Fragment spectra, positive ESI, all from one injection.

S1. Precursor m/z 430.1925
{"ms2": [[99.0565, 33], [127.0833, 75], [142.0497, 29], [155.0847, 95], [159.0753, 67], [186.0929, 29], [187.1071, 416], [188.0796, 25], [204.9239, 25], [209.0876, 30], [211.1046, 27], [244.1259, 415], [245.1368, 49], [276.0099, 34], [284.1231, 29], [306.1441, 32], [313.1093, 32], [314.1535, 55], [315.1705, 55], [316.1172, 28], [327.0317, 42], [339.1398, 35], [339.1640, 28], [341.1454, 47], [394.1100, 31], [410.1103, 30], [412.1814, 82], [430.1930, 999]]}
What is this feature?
Losses from the precursor: H2O to 412.1814. Fragments with one fitting formula: 159.0753 C6H11N2O3+, 155.0847 C12H11+, 142.0497 C6H8NO3+. RT = 64 s

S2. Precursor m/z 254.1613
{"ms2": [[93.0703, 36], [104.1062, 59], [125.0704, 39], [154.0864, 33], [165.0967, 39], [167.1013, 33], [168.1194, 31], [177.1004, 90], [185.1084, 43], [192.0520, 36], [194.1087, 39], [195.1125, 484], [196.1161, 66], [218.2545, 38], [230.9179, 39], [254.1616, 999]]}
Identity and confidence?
Tentatively Verpacamide A, NC(N)=NCCCC1NC(=O)C2CCCN2C1=O or a related isomer (C11H19N5O2, [M+H]+). Class: Carboxylic acids and derivatives. This scan alone may not settle the call. RT = 49 s.
Chance of each structure for C11H19N5O2 [M+H]+: Verpacamide A, NC(N)=NCCCC1NC(=O)C2CCCN2C1=O (64%) | none of these (36%)
Assigned peaks: 254.1616 = C11H20N5O2+ precursor | 195.1125 = C10H15N2O2+ (CH5N3 lost) | 154.0864 = C8H12NO2+ (C3H8N4 lost) | 125.0704 = C6H9N2O+ (C5H11N3O lost) | 104.1062 = C5H14NO+ (C6H6N4O lost) | 93.0703 = C7H9+ (C4H11N5O2 lost)

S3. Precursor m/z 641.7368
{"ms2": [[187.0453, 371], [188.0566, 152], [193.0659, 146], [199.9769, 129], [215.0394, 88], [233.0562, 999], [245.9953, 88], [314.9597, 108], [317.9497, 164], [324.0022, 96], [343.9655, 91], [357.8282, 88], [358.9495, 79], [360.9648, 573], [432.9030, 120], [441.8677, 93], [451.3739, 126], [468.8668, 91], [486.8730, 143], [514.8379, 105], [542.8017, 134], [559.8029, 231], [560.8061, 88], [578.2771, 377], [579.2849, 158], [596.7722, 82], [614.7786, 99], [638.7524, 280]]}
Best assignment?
Likely inorganic or metal-containing ion. RT = 52 s

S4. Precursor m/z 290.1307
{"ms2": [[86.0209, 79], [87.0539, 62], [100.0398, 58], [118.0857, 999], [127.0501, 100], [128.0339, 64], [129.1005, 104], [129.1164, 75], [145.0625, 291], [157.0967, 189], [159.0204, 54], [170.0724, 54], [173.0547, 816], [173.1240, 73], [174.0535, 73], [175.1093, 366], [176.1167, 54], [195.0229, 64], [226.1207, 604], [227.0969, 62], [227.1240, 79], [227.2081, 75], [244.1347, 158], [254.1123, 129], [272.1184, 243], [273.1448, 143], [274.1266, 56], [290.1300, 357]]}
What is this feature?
Fragments with one fitting formula: 118.0857 C5H12NO2+. RT = 49 s

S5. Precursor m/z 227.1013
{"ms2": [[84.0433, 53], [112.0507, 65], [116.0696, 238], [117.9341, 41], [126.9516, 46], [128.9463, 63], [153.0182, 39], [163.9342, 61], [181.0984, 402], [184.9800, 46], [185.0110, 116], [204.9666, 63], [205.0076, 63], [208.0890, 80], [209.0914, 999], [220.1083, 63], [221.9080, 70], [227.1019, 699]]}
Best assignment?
Ion C10H15N2O4+, likely [M+H]+ of C10H14N2O4; structure open. Class: Carboxylic acids and derivatives. This scan alone may not settle the call. RT = 108 s.
Chance of each structure for C10H14N2O4 [M+H]+: PyroGlu-Pro, O=C1CCC(C(=O)N2CCCC2C(=O)O)N1 (48%) | CC1=NC(C(=O)N2CCCC2C(=O)O)CO1 (4%) | Cyclo(Pro-Glu), O=C(O)CCC1NC(=O)C2CCCN2C1=O (3%) | none of these (45%)
Assigned peaks: 227.1019 = C10H15N2O4+ precursor | 209.0914 = C10H13N2O3+ (H2O lost) | 116.0696 = C5H10NO2+ (C5H5NO2 lost) | 84.0433 = C4H6NO+ (C6H9NO3 lost)

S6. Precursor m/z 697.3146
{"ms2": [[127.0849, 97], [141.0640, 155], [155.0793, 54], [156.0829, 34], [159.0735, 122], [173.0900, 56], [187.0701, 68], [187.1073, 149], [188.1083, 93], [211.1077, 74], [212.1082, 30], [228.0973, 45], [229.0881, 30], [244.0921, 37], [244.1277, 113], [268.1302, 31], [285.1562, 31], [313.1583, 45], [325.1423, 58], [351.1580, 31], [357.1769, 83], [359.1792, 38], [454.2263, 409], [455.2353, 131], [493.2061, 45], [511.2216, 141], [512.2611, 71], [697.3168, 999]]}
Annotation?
Ion C29H45N8O12+, likely [M+H]+ of C29H44N8O12; structure open. RT = 131 s.
Assigned peaks: 697.3168 = C29H45N8O12+ precursor | 511.2216 = C19H35N4O12+ (C10H10N4 lost) | 244.1277 = C10H18N3O4+ | 244.0921 = C9H14N3O5+ | 228.0973 = C9H14N3O4+ | 211.1077 = C10H15N2O3+ | 187.1073 = C8H15N2O3+ | 187.0701 = C7H11N2O4+

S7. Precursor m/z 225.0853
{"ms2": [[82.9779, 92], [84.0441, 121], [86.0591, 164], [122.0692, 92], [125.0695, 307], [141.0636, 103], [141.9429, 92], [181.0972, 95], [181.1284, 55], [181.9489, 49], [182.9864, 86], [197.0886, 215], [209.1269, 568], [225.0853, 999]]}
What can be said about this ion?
Ion formula probably C10H13N2O4+. RT = 44 s

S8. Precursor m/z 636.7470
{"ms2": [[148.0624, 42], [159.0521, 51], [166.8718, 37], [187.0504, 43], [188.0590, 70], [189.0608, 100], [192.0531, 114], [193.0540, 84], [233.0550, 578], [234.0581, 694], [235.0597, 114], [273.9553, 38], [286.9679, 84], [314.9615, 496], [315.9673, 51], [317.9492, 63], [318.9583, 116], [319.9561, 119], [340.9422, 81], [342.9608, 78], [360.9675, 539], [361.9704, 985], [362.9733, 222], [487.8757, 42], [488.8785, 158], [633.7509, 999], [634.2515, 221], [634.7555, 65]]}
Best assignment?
Likely inorganic or metal-containing ion. RT = 58 s

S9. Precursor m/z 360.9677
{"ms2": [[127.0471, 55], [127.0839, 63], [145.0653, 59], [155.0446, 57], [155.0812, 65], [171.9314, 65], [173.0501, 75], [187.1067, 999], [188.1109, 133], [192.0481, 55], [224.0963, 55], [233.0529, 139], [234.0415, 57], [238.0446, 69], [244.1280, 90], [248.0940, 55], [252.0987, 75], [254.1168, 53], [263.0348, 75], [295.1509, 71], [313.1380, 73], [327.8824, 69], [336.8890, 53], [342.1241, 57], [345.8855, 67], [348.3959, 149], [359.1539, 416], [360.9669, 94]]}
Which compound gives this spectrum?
Fragments with one fitting formula: 155.0446 C6H7N2O3+. RT = 44 s

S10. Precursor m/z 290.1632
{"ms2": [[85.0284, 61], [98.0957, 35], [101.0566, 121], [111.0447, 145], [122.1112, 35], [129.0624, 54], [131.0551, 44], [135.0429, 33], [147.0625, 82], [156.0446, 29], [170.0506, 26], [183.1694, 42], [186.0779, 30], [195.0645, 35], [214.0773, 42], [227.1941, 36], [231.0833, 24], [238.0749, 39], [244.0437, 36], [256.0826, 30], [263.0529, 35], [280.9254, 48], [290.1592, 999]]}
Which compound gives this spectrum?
Fragments with one fitting formula: 111.0447 C6H7O2+, 98.0957 C6H12N+, 85.0284 C4H5O2+. RT = 108 s

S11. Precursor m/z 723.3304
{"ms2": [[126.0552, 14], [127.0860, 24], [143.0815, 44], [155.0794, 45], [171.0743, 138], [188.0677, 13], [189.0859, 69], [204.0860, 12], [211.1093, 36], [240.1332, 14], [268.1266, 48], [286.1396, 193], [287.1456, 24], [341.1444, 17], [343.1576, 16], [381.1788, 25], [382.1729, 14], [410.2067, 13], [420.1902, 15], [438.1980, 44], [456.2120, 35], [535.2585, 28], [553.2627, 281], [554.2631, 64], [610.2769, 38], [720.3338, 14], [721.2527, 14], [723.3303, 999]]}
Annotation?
Ion formula probably C31H47N8O12+. RT = 128 s.
Chance of each structure for C31H46N8O12 [M+H]+: O=C(O)CNC(=O)C1CC(O)CN1C(=O)C1CCCN1C(=O)CNC(=O)C1CC(O)CN1C(=O)C1CCCN1C(=O)CNC(=O)C1CC(O)CN1 (in silico) (11%) | none of these (89%)
Assigned peaks: 723.3303 = C31H47N8O12+ precursor | 610.2769 = C30H38N6O8+• | 456.2120 = C24H30N3O6+ | 410.2067 = C23H28N3O4+ | 240.1332 = C11H18N3O3+ | 211.1093 = C13H13N3+• | 204.0860 = C8H14NO5+ | 189.0859 = C7H13N2O4+ | 188.0677 = C7H6N7+ | 143.0815 = C6H11N2O2+ | 127.0860 = C6H11N2O+ | 126.0552 = C6H8NO2+

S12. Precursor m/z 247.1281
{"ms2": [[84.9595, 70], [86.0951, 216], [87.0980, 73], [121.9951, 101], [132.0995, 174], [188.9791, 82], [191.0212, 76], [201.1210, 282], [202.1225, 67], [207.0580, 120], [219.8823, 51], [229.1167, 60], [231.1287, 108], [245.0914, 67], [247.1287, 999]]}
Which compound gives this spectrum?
Ion formula probably C10H19N2O5+. This scan alone may not settle the call. RT = 90 s

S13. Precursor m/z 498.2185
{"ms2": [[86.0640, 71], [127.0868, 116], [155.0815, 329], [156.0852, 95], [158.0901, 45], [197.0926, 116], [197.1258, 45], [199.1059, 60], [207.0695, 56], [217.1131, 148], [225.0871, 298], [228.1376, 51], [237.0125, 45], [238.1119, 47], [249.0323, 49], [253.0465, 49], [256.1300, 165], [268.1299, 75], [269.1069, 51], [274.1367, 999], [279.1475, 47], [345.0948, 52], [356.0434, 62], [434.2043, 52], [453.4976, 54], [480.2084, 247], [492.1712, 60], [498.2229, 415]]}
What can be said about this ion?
Losses from the precursor: H2O to 480.2084. Fragments with one fitting formula: 127.0868 C6H11N2O+. RT = 124 s

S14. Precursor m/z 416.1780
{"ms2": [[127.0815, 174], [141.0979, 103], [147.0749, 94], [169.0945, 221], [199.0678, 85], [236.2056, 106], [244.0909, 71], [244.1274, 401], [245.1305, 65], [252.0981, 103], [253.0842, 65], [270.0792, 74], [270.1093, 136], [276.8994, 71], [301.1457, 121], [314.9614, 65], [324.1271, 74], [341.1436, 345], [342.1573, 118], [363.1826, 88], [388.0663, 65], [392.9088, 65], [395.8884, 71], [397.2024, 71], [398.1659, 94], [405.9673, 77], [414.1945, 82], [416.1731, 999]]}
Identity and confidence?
Losses from the precursor: H2O to 398.1659. RT = 45 s

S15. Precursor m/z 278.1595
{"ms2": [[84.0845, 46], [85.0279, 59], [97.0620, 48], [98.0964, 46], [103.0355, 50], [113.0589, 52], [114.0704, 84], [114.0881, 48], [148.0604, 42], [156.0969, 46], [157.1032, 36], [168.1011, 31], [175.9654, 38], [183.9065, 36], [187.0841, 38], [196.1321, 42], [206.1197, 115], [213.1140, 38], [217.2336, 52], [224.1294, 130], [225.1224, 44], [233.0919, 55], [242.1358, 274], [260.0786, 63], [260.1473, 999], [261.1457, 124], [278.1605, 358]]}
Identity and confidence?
Ion formula probably C12H24NO6+. RT = 50 s.
Chance of each structure for C12H23NO6 [M+H]+: O=C(O)CCCCCN1CC(O)C(O)C(O)C1CO (39%) | none of these (61%)
Assigned peaks: 278.1605 = C12H24NO6+ precursor | 260.1473 = C12H22NO5+ (H2O lost) | 196.1321 = C11H18NO2+ (CH6O4 lost) | 148.0604 = C5H10NO4+ (C7H14O2 lost) | 113.0589 = C6H9O2+ (C6H15NO4 lost) | 98.0964 = C6H12N+ (C6H12O6 lost) | 85.0279 = C4H5O2+ (C8H19NO4 lost)

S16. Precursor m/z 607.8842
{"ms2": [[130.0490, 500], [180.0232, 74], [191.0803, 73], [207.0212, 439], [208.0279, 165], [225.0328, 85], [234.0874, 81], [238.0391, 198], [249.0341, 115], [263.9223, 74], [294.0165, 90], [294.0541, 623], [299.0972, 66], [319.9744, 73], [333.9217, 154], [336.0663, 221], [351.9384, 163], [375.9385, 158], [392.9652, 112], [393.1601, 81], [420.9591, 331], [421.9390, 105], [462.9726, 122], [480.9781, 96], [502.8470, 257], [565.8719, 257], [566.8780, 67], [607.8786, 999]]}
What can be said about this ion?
Losses from the precursor: C2H2O to 565.8719. Fragments with one fitting formula: 130.0490 C5H8NO3+. RT = 45 s

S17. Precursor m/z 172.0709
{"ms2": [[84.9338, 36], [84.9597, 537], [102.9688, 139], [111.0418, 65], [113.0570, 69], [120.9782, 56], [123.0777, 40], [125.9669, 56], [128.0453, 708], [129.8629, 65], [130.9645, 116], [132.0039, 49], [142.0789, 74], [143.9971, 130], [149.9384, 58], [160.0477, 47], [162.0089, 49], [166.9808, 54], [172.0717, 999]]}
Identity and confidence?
Metronidazole, Cc1ncc([N+](=O)[O-])n1CCO; C6H9N3O3, [M+H]+. No standard was run. RT = 80 s

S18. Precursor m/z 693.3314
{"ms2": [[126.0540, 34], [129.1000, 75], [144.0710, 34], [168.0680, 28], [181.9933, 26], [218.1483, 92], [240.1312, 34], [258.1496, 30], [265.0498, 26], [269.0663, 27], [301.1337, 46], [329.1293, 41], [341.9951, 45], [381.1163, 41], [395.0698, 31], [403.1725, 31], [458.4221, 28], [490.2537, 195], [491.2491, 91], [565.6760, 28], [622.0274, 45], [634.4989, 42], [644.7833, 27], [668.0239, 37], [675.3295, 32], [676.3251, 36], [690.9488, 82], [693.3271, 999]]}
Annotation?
Losses from the precursor: C8H13NO5 to 490.2537. RT = 121 s

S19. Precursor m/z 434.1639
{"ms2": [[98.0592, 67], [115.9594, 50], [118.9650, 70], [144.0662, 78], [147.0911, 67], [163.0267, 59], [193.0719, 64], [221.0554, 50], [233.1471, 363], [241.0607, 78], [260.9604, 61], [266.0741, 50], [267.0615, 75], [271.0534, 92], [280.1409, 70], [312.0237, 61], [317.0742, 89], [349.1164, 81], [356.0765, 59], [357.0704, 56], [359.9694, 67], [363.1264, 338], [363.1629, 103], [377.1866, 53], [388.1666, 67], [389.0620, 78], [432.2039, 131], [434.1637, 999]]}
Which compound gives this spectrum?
Fragments with one fitting formula: 147.0911 C9H11N2+, 144.0662 C6H10NO3+. RT = 120 s

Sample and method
Source: Homo sapiens
Mass spectrometer: maXis impact HD
This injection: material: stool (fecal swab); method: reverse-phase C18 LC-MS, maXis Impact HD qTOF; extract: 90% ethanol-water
Title: American Gut Phase 1 - Metabolomics
Repository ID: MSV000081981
